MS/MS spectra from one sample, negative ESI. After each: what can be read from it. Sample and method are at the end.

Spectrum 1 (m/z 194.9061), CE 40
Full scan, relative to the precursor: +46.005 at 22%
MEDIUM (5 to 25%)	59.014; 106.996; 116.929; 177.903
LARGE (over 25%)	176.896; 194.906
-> Likely inorganic or metal-containing ion. RT = 6.2 min

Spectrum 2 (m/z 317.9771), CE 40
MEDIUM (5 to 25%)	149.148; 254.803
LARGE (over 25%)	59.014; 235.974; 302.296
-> Probably not a sample metabolite as such: salt cluster ion, C6H11NO8PNaK-. A better scan would help confirm this. RT = 6.2 min

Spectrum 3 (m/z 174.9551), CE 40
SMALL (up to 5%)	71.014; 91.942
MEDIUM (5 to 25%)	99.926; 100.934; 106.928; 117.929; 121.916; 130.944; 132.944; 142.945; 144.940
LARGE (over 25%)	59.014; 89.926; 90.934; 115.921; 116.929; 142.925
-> Likely inorganic or metal-containing ion. The spectrum may be mixed. RT = 6.2 min

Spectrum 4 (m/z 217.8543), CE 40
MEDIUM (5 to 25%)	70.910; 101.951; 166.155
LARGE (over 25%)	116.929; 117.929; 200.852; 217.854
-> Likely inorganic or metal-containing ion. RT = 6.3 min

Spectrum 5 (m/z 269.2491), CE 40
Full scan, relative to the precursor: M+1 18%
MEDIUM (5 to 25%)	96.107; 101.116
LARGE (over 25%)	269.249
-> The ion is C17H33O2-. A better scan would help confirm this. RT = 6.3 min

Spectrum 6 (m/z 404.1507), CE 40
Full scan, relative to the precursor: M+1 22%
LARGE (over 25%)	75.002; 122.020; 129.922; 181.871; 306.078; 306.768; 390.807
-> The ion is C16H26N3O7S-. A better scan would help confirm this. Much of the strong signal is not assigned to this ion. RT = 6.3 min

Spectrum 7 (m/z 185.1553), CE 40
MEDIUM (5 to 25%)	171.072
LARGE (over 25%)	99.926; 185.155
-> The ion is C11H21O2-. A better scan would help confirm this. The spectrum may be mixed. RT = 6.3 min

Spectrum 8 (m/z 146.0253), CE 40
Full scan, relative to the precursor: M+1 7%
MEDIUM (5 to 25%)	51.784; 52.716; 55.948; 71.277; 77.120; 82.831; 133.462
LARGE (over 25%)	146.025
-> The ion is C8H4NO2-. A better scan would help confirm this. RT = 6.3 min

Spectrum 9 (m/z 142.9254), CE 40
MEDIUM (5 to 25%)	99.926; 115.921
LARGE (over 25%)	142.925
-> Tentative composition C3BrN2-. RT = 6.3 min

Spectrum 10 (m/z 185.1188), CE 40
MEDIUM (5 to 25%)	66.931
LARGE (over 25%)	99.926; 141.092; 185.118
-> The ion is C10H17O3-. The spectrum may be mixed. RT = 6.4 min

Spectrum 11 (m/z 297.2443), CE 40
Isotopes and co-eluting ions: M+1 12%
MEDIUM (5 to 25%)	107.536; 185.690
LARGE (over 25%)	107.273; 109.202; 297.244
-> Tentative composition C18H33O3-. A better scan would help confirm this. RT = 6.4 min

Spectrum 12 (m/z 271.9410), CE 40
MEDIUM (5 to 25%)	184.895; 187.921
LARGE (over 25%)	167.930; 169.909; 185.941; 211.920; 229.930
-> Likely inorganic or metal-containing ion. RT = 6.4 min

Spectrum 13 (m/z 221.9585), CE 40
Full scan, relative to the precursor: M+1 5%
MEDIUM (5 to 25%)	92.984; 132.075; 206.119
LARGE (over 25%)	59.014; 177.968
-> Precursor loses CO2 to 177.968. RT = 6.4 min

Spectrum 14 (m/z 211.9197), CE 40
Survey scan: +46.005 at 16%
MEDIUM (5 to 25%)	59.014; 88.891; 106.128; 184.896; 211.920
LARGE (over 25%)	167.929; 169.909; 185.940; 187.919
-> Likely inorganic or metal-containing ion. RT = 6.4 min

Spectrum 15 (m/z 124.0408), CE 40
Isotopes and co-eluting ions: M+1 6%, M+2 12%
MEDIUM (5 to 25%)	55.563; 87.167; 116.498
LARGE (over 25%)	66.035 [C4H4N-]; 94.030 [C5H4NO-]; 124.041 [C6H6NO2- (precursor)]
-> Likely formula C6H7NO2 ([M-H]-, ion C6H6NO2-). RT = 6.4 min.
Possible structures for C6H7NO2 [M-H]- (probability): 5-(hydroxymethyl)-1H-pyrrole-2-carbaldehyde, O=Cc1ccc(CO)[nH]1: 33%; 4-(hydroxymethyl)-1H-pyrrole-2-carbaldehyde, O=Cc1cc(CO)c[nH]1: 11%; 3-(hydroxymethyl)-1H-pyrrole-2-carbaldehyde, O=Cc1[nH]ccc1CO: 3%; other: 53%

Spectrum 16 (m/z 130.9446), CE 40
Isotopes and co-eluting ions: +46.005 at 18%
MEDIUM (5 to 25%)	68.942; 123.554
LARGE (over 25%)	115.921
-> Likely inorganic or metal-containing ion. A better scan would help confirm this. RT = 6.4 min

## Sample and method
Organism or sample type: Mus musculus
Instrument: Thermo Q Exactive HF hybrid Orbitrap
Preparation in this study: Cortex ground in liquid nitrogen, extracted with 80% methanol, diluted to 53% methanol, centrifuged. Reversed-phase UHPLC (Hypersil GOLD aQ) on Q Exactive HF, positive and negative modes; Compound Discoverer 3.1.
This injection: material: anterior cingulate cortex; strain: FVB129 (wild-type control for FMR1); genotype: wild type; chromatography: Reversed phase; Thermo Hypersil GOLD aQ (100 x 2.1mm,1.9um); treatment: WT
Dataset: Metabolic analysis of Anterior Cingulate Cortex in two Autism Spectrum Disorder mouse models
